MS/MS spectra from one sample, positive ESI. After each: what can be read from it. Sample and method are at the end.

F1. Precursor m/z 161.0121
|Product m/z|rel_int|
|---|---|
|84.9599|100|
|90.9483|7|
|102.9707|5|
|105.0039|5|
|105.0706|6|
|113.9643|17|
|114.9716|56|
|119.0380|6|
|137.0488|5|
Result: Likely inorganic or metal-containing ion. (p = 0.80). tR 832 s.

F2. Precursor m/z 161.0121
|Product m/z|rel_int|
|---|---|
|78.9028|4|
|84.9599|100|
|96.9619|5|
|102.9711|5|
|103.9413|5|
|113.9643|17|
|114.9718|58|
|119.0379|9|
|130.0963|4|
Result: Likely inorganic or metal-containing ion. (p = 0.80). tR 837 s.

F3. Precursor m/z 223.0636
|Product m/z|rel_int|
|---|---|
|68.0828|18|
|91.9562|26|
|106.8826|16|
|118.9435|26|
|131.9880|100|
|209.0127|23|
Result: Likely iron adduct ion: FeC8H18NONa+. (p = 0.59). tR 832 s.

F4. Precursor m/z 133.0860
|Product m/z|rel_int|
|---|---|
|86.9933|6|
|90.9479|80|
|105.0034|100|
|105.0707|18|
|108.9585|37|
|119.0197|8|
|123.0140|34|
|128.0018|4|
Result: Best ion formula, uncertain: C6H13O3+. Some main peaks are unassigned, so the spectrum may be mixed. tR 831 s.

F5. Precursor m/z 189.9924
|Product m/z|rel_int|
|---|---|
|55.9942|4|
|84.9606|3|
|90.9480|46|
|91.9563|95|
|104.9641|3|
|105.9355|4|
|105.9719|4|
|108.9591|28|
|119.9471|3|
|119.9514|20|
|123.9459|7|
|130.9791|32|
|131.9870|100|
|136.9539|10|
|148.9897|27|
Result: Likely inorganic or metal-containing ion. (p = 0.80). tR 834 s.

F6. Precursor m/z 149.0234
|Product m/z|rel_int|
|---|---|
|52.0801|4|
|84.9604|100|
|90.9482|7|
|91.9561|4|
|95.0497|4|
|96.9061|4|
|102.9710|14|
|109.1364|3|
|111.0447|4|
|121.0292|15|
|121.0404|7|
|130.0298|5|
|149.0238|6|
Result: Likely inorganic or metal-containing ion. A better scan would help confirm this. (p = 0.78). tR 838 s.

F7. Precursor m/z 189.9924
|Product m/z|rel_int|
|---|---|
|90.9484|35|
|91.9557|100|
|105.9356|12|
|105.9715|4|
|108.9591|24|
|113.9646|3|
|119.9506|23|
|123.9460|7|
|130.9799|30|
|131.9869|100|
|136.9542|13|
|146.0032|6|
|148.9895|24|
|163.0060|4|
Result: Likely inorganic or metal-containing ion. (p = 0.80). tR 838 s.

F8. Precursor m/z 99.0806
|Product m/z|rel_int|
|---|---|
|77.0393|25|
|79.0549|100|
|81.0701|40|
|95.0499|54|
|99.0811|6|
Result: C6H11O+; most likely C6H10O as [M+H]+. No structure assigned. tR 833 s.

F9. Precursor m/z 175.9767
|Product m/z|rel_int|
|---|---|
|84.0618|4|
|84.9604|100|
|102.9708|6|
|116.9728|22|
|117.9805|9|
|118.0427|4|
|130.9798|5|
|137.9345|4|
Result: Likely inorganic or metal-containing ion. (p = 0.80). tR 831 s.

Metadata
Mass spectrometer: Thermo Fusion
Run type: blank
Dataset: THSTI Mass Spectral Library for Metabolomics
Keywords: metabolomics, standards
Repository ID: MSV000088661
